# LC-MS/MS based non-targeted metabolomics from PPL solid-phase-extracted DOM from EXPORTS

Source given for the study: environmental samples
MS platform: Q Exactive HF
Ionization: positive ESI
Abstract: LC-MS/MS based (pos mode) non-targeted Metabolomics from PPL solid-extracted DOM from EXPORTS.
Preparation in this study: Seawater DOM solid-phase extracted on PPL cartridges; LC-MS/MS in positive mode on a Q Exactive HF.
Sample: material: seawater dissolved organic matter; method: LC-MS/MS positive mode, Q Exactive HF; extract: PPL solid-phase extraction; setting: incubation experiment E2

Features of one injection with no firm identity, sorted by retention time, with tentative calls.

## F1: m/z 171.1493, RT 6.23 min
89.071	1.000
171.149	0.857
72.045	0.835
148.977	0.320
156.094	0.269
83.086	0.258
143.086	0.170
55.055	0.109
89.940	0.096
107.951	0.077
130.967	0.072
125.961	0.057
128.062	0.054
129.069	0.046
Tentatively 3-Cyclohexyl-1,1-dimethylurea, CN(C)C(=O)NC1CCCCC1 (C9H18N2O, [M+H]+). Estimated probability 0.55.
Peak formulas, by exact mass: m/z 55.055 C4H7+; m/z 72.045 C3H6NO+ (C6H13N lost); m/z 83.086 C6H11+ (C3H8N2O lost); m/z 89.071 C3H9N2O+ (C6H10 lost); m/z 171.149 C9H19N2O+ precursor
Chance of each structure for C9H18N2O [M+H]+: 55% 3-Cyclohexyl-1,1-dimethylurea, CN(C)C(=O)NC1CCCCC1; 45% other

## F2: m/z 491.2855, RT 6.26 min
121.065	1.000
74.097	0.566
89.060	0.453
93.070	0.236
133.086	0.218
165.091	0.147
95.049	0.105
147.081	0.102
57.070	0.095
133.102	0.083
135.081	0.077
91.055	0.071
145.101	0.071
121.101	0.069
Likely OCCOCCOCCOCCOCCOCCOCCOCCOCCOc1ccccc1 (C24H42O10, [M+H]+). Estimated probability 0.71.
Peak formulas, by exact mass: m/z 57.070 C4H9+; m/z 89.060 C4H9O2+ from *CCOCCO; m/z 91.055 C7H7+; m/z 93.070 C7H9+; m/z 95.049 C6H7O+ from *Oc1ccccc1; m/z 121.065 C8H9O+ from *CCOc1ccccc1; m/z 121.101 C9H13+; m/z 133.086 C6H13O3+ from *CCOCCOCCO; m/z 133.102 C10H13+; m/z 135.081 C9H11O+; m/z 145.101 C11H13+; m/z 147.081 C10H11O+; m/z 165.091 C10H13O2+ from *CCOCCOc1ccccc1
Chance of each structure for C24H42O10 [M+H]+: 71% OCCOCCOCCOCCOCCOCCOCCOCCOCCOc1ccccc1; 29% other

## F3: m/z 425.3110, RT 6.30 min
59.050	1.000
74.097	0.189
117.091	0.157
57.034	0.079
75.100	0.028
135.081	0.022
[M+H]+ of C21H44O8; a weak lead is CC(O)COCC(C)OCC(C)OCC(C)OCC(C)OCC(C)OCC(C)O or something close to it. Class: Organooxygen compounds. Estimated probability 0.52.
Peak formulas, by exact mass: m/z 57.034 C3H5O+; m/z 59.050 C3H7O+; m/z 117.091 C6H13O2+
Chance of each structure for C21H44O8 [M+H]+: 30% PPG (7), CC(O)COC(C)COC(C)COC(C)COC(C)COC(C)COC(C)CO; 4% CC(O)COCC(C)OCC(C)OCC(C)OCC(C)OCC(C)OCC(C)O; 66% other

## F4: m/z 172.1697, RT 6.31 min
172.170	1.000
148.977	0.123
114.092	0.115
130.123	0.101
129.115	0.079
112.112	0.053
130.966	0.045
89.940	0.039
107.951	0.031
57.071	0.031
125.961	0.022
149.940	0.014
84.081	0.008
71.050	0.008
Ion formula C10H22NO+; adduct and structure open. Estimated probability 0.98.
Peak formulas, by exact mass: m/z 57.071 C4H9+; m/z 71.050 C4H7O+; m/z 84.081 C5H10N+ (C5H12O lost); m/z 112.112 C7H14N+ (C3H8O lost); m/z 114.092 C6H12NO+ (C4H10 lost); m/z 130.123 C7H16NO+ (C3H6 lost); m/z 172.170 C10H22NO+ precursor

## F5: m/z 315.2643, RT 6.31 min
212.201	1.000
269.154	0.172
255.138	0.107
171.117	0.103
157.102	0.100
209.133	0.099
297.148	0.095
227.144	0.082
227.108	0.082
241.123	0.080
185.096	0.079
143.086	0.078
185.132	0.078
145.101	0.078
Likely formula C17H34N2O3 ([M+H]+, ion C17H35N2O3+). A better scan would help confirm this. Estimated probability 0.71.
Peak formulas, by exact mass: m/z 143.086 C11H11+; m/z 145.101 C11H13+; m/z 157.102 C12H13+; m/z 171.117 C13H15+; m/z 212.201 C13H26NO+
Chance of each structure for C17H34N2O3 [M+H]+: 37% 2-[3-(decanoylamino)propyl-dimethylazaniumyl]acetate, CCCCCCCCCC(=O)NCCC[N+](C)(C)CC(=O)[O-]; 63% other

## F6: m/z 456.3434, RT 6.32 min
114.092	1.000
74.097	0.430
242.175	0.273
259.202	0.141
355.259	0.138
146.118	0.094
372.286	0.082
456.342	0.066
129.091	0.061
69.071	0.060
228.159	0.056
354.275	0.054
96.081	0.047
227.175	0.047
Likely formula C24H45N3O5 ([M+H]+, ion C24H46N3O5+). Class: Fatty Acyls. Estimated probability 0.76.
Peak formulas, by exact mass: m/z 69.071 C5H9+; m/z 74.097 C4H12N+; m/z 96.081 C6H10N+; m/z 114.092 C6H12NO+; m/z 129.091 C7H13O2+; m/z 146.118 C7H16NO2+; m/z 227.175 C12H23N2O2+; m/z 228.159 C12H22NO3+; m/z 242.175 C13H24NO3+; m/z 259.202 C13H27N2O3+; m/z 354.275 C19H36N3O3+; m/z 355.259 C19H35N2O4+; m/z 456.342 C24H46N3O5+ precursor

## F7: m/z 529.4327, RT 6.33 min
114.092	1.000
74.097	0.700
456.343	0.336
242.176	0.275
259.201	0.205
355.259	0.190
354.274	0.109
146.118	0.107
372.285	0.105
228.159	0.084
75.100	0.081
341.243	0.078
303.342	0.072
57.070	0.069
Low-mass fragments fit 146.118 C7H16NO2+, 114.092 C6H12NO+, 74.097 C4H12N+, 57.070 C4H9+.

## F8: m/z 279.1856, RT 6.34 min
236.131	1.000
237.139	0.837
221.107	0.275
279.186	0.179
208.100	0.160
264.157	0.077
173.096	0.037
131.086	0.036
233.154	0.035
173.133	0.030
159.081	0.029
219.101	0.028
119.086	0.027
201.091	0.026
Likely formula C19H22N2 ([M+H]+, ion C19H23N2+). Estimated probability 0.88.
Peak formulas, by exact mass: m/z 208.100 C14H12N2+•; m/z 221.107 C15H13N2+ (C4H10 lost); m/z 236.131 C16H16N2+•; m/z 237.139 C16H17N2+ (C3H6 lost); m/z 279.186 C19H23N2+ precursor
Chance of each structure for C19H22N2 [M+H]+: 10% CCN(c1ccc(-c2cc3ccccc3[nH]2)cc1)C(C)C (in silico); 90% other

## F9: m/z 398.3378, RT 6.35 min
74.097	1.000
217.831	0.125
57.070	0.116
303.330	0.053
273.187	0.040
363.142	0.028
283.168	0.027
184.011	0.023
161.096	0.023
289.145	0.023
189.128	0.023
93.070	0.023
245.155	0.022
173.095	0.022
Tentative formulas, best first: C22H44N3O3+, score 0.42. Low-mass fragments fit 74.097 C4H12N+, 57.070 C4H9+.

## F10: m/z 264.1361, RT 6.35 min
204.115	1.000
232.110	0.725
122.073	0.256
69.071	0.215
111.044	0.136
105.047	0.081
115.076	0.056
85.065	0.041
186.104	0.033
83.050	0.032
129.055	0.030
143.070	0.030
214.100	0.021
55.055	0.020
Tentative composition C12H23ClNO3+. Estimated probability 0.60.
Peak formulas, by exact mass: m/z 69.071 C5H9+; m/z 85.065 C5H9O+; m/z 105.047 C5H10Cl+; m/z 111.044 C6H7O2+; m/z 115.076 C6H11O2+; m/z 122.073 C5H13ClN+; m/z 204.115 C10H19ClNO+ (C2H4O2 lost); m/z 232.110 C11H19ClNO2+ (CH4O lost)

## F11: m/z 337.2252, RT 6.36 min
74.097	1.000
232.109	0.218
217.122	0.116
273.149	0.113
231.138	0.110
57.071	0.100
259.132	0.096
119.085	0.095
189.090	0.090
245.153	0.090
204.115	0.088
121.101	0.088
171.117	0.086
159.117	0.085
Low-mass fragments fit 171.117 C13H15+, 121.101 C9H13+, 119.085 C9H11+, 74.097 C4H12N+.

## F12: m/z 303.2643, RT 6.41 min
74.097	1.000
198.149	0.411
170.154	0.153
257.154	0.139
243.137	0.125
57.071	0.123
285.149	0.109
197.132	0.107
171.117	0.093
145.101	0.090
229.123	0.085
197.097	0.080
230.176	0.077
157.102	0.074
Tentative composition C16H35N2O3+. Another ion of the same compound would help confirm this. Estimated probability 0.83.
Peak formulas, by exact mass: m/z 57.071 C4H9+; m/z 74.097 C4H12N+; m/z 145.101 C11H13+; m/z 157.102 C12H13+; m/z 170.154 C10H20NO+; m/z 230.176 C12H24NO3+ (C4H11N lost)

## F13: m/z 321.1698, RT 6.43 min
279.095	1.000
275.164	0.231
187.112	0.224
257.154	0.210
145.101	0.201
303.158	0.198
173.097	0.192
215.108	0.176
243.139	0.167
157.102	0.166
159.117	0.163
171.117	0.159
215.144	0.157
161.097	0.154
Likely formula C18H24O5 ([M+H]+, ion C18H25O5+). Estimated probability 0.90.
Peak formulas, by exact mass: m/z 145.101 C11H13+; m/z 157.102 C12H13+; m/z 159.117 C12H15+; m/z 161.097 C11H13O+; m/z 171.117 C13H15+; m/z 173.097 C12H13O+; m/z 187.112 C13H15O+; m/z 215.108 C14H15O2+; m/z 215.144 C15H19O+; m/z 243.139 C16H19O2+ (C2H6O3 lost); m/z 257.154 C17H21O2+ (CH2O2 + H2O lost); m/z 275.164 C17H23O3+ (CH2O2 lost)

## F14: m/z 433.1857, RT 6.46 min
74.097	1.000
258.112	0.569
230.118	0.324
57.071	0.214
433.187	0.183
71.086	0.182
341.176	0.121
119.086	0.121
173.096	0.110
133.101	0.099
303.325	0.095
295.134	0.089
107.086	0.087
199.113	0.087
Tentative composition C23H29O8+. Much of the strong signal is not assigned to this ion.

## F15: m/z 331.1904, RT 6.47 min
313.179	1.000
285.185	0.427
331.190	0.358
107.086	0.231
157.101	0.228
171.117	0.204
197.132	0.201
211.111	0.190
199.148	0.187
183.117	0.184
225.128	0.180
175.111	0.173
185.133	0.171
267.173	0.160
Ion formula C20H27O4+; adduct and structure open. Estimated probability 1.00.
Peak formulas, by exact mass: m/z 107.086 C8H11+; m/z 157.101 C12H13+; m/z 171.117 C13H15+; m/z 183.117 C14H15+; m/z 185.133 C14H17+; m/z 211.111 C15H15O+; m/z 225.128 C16H17O+; m/z 331.190 C20H27O4+ precursor
